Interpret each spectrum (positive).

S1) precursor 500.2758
63.915 4
67.055 4 C5H7+
81.070 6 C6H9+
96.911 5
120.966 28
129.864 5
145.997 11 C2H6NNaO3P+
150.074 5
164.009 10 C2H8NNaO4P+
176.994 6 C3H7NaO5P+
195.003 25 C3H9NaO6P+
322.730 5
329.074 5
337.274 27 C21H37O3+
377.263 10
439.223 32 C21H37NaO6P+ (C2H7NO lost)
457.233 100 C21H39NaO7P+ (C2H5N lost)
500.275 19 C23H44NNaO7P+ (precursor)
Assignment: A weak lead: LPE 18:2, C23H44NO7P, [M+Na]+. (p = 0.52). Retention 644 s.

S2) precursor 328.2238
70.066 12 C4H8N+
72.081 21 C4H10N+
86.097 67 C5H12N+
116.071 100 C5H10NO2+
185.165 69 C10H21N2O+
213.160 28 C11H21N2O2+
Assignment: [M+H]+ of C16H29N3O4; a weak lead is Leu-Val-Pro, CC(C)CC(N)C(=O)NC(C(=O)N1CCCC1C(=O)O)C(C)C or something close to it. Class: Carboxylic acids and derivatives. (p = 0.52). Retention 90 s.
Candidates for C16H29N3O4 [M+H]+, with the chance of each: 10% Ile-Val-Pro, CCC(C)C(N)C(=O)NC(C(=O)N1CCCC1C(=O)O)C(C)C | 8% Val-Ile-Pro, CCC(C)C(NC(=O)C(N)C(C)C)C(=O)N1CCCC1C(=O)O | 6% Leu-Val-Pro, CC(C)CC(N)C(=O)NC(C(=O)N1CCCC1C(=O)O)C(C)C | 4% Val-Leu-Pro, CC(C)CC(NC(=O)C(N)C(C)C)C(=O)N1CCCC1C(=O)O | 72% none of these

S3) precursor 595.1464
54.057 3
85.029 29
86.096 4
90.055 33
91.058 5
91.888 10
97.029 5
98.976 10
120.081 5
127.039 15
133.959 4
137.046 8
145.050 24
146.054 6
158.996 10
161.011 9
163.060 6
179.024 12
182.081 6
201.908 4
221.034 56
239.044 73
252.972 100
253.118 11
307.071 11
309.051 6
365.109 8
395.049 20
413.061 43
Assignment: By mass alone: 163.060 C6H11O5+, 137.046 C5H5N4O+, 127.039 C6H7O3+, 120.081 C8H10N+, 97.029 C5H5O2+, 90.055 C3H8NO2+, 85.029 C4H5O2+. Retention 39 s.

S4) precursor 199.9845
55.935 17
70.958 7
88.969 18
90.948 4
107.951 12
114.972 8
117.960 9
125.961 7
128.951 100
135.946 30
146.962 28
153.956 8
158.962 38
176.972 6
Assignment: Reads as inorganic or metal-containing ion. (p = 0.80). Retention 401 s.

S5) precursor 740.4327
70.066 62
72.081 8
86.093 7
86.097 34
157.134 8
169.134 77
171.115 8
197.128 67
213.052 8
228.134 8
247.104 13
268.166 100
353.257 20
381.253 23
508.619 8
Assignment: By mass alone: 169.134 C9H17N2O+, 157.134 C8H17N2O+, 86.097 C5H12N+, 72.081 C4H10N+, 70.066 C4H8N+. Possible markers: 86.097 (leucine or isoleucine immonium), 70.066 (proline immonium). Retention 246 s.

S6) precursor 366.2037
72.081 43 C4H10N+
86.097 4
120.081 100 C8H10N+
219.150 53 C13H19N2O+
233.166 4
247.145 15 C14H19N2O2+
249.124 11 C13H17N2O3+
267.134 8 C13H19N2O4+ (C5H9NO lost)
348.192 6 C18H26N3O4+ (H2O lost)
Assignment: [M+H]+ of C18H27N3O5; a weak lead is Val-Phe-Thr, CC(C)C(N)C(=O)NC(Cc1ccccc1)C(=O)NC(C(=O)O)C(C)O or something close to it. Class: Polypeptides. (p = 0.67). Retention 93 s.
Candidates for C18H27N3O5 [M+H]+, with the chance of each: 67% Val-Phe-Thr, CC(C)C(N)C(=O)NC(Cc1ccccc1)C(=O)NC(C(=O)O)C(C)O | 33% none of these

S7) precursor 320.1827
60.045 7 C2H6NO+
72.081 4
74.060 4
86.097 26 C5H12N+
87.056 10 C3H7N2O+
116.071 6 C5H10NO2+
120.065 6 C4H10NO3+
128.107 4 C7H14NO+
141.054 3
143.082 3
155.119 5 C8H15N2O+
161.093 3
173.129 100 C8H17N2O2+
201.124 19 C9H17N2O3+
215.140 6 C10H19N2O3+
302.171 8 C13H24N3O5+ (H2O lost)
Assignment: C13H26N3O6+; most likely C13H25N3O6 as [M+H]+. No structure assigned. Class: Polypeptides. (p = 0.97). Retention 62 s.
Candidates for C13H25N3O6 [M+H]+, with the chance of each: 30% Ser-Ile-Thr, CCC(C)C(NC(=O)C(N)CO)C(=O)NC(C(=O)O)C(C)O | 7% Ser-Leu-Thr, CC(C)CC(NC(=O)C(N)CO)C(=O)NC(C(=O)O)C(C)O | 63% none of these

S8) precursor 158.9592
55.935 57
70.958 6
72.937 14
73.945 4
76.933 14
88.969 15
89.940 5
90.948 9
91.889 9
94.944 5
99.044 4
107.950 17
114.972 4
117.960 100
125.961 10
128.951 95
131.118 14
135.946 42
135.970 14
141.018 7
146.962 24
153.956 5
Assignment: Reads as inorganic or metal-containing ion. (p = 0.80). Retention 392 s.

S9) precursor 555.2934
57.071 19 C4H9+
71.086 9 C5H11+
81.070 14 C6H9+
83.086 7 C6H11+
85.102 12 C6H13+
95.086 15 C7H11+
97.101 6 C7H13+
98.985 27 H4O4P+
109.029 8 C6H5O2+
109.102 7 C8H13+
123.117 8 C9H15+
142.119 6
155.011 100 C3H8O5P+
219.020 6 C11H8O3P+
226.836 5
273.959 6
313.274 68 C19H37O3+
459.888 6
Assignment: Likely the lipid LPI 16:0 (C25H49O12P, [M+H-H2O]+). (p = 0.81). Retention 632 s.

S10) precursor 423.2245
136.076 100 C8H10NO+
147.044 5 C9H7O2+
181.097 28 C9H13N2O2+
197.129 4
242.150 8 C11H20N3O3+
243.134 5 C11H19N2O4+
258.076 4
275.103 7 C14H15N2O4+
292.130 21 C14H18N3O4+
Assignment: [M+H]+ of C20H30N4O6; a weak lead is Tyr-Gln-Leu, CC(C)CC(NC(=O)C(CCC(N)=O)NC(=O)C(N)Cc1ccc(O)cc1)C(=O)O or something close to it. Class: Carboxylic acids and derivatives. (p = 0.52). Retention 221 s.
Candidates for C20H30N4O6 [M+H]+, with the chance of each: 34% Tyr-Gln-Leu, CC(C)CC(NC(=O)C(CCC(N)=O)NC(=O)C(N)Cc1ccc(O)cc1)C(=O)O | 11% Tyr-Gln-Ile, CCC(C)C(NC(=O)C(CCC(N)=O)NC(=O)C(N)Cc1ccc(O)cc1)C(=O)O | 55% none of these

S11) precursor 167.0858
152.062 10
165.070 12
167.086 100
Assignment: The ion is C13H11+. Retention 351 s.

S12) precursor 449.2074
56.050 19 C3H6N+
61.011 3
70.065 4 C4H8N+
74.060 5 C3H8NO+
84.081 4
86.097 3
104.053 100 C4H10NS+
116.071 46 C5H10NO2+
130.086 12 C6H12NO2+
141.066 9 C6H9N2O2+
157.097 9 C7H13N2O2+
175.108 12 C7H15N2O3+
175.122 3
182.082 3
185.092 46 C8H13N2O3+
203.103 17 C8H15N2O4+
241.849 3
244.112 4
247.111 31 C10H19N2O3S+
271.112 4 C12H19N2O3S+
316.133 23 C13H22N3O4S+
Assignment: [M+H]+ of C18H32N4O7S; a weak lead is CSCCC(NC(=O)C(NC(=O)C(N)C(C)O)C(C)O)C(=O)N1CCCC1C(=O)O or something close to it. Class: Carboxylic acids and derivatives. (p = 0.56). Retention 90 s.
Candidates for C18H32N4O7S [M+H]+, with the chance of each: 56% CSCCC(NC(=O)C(NC(=O)C(N)C(C)O)C(C)O)C(=O)N1CCCC1C(=O)O | 44% none of these

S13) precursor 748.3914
60.079 6
70.065 77 C4H8N+
72.081 56 C4H10N+
77.098 6
79.100 6
126.057 7
136.076 100 C8H10NO+
169.133 94 C9H17N2O+
181.097 38 C9H13N2O2+
197.129 57 C10H17N2O2+
231.171 18 C11H23N2O3+
275.106 7
280.165 8
292.130 40
328.224 63
421.174 10
658.268 8
Assignment: [M+H]+ of C35H53N7O11; a weak lead is CC(C)CC(NC(=O)C(NC(=O)C1CCCN1C(=O)C(CCC(=O)O)NC(=O)C(CCC(N)=O)NC(=O)C(N)Cc1ccc(O)cc1)C(C)C)C(=O)O or something close to it. Class: Carboxylic acids and derivatives. (p = 0.53). Retention 284 s.
Candidates for C35H53N7O11 [M+H]+, with the chance of each: 53% CC(C)CC(NC(=O)C(NC(=O)C1CCCN1C(=O)C(CCC(=O)O)NC(=O)C(CCC(N)=O)NC(=O)C(N)Cc1ccc(O)cc1)C(C)C)C(=O)O | 47% none of these

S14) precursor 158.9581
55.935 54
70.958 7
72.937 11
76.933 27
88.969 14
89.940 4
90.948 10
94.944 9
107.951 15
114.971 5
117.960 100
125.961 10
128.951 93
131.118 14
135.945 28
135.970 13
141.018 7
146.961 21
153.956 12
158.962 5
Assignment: Reads as inorganic or metal-containing ion. (p = 0.80). Retention 450 s.

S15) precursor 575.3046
56.050 5 C3H6N+
70.066 17 C4H8N+
74.060 26 C3H8NO+
84.045 7 C4H6NO+
86.097 27 C5H12N+
87.055 7 C3H7N2O+
89.100 3
119.091 3
129.066 4
141.102 5 C7H13N2O+
156.102 6 C8H14NO2+
166.087 9 C9H12NO2+
169.134 4
171.076 4
181.061 5 C8H9N2O3+
183.112 5 C9H15N2O2+
198.087 8 C8H12N3O3+
199.072 4 C8H11N2O4+
200.139 7 C9H18N3O2+
201.124 100 C9H17N2O3+
211.106 4
212.092 12 C10H14NO4+
216.098 28 C8H14N3O4+
229.119 40 C10H17N2O4+
246.145 22 C10H20N3O4+
284.161 11 C13H22N3O4+
312.156 7 C14H22N3O5+
330.166 19 C14H24N3O6+
347.193 9 C14H27N4O6+
356.203 4
427.188 4
445.193 6 C18H29N4O9+
474.257 4
501.513 3
Assignment: Best ion formula, uncertain: C24H43N6O10+. (p = 0.78). Retention 261 s.
Candidates for C24H42N6O10 [M+H]+, with the chance of each: 12% CC(C)CC(N)C(=O)NC(CC(C)C)C(=O)NC(CC(=O)O)C(=O)NC(CO)C(=O)NC(CCC(N)=O)C(=O)O | 4% CCC(C)C(N)C(=O)NC(CC(=O)O)C(=O)NC(C(=O)NC(CC(N)=O)C(=O)NC(C(=O)O)C(C)CC)C(C)O (in silico) | 84% none of these

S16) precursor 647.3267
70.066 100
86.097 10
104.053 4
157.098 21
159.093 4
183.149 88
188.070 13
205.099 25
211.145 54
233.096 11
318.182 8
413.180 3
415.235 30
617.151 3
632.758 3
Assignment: By mass alone: 157.098 C7H13N2O2+, 86.097 C5H12N+, 70.066 C4H8N+. Possible markers: 70.066 (proline immonium). Retention 353 s.

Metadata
Mass spectrometer: Q Exactive
Method: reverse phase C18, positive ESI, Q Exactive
Material: Burger
Extract: methanol-water 1:1
Title: Burger ingredients common human diet
Accession: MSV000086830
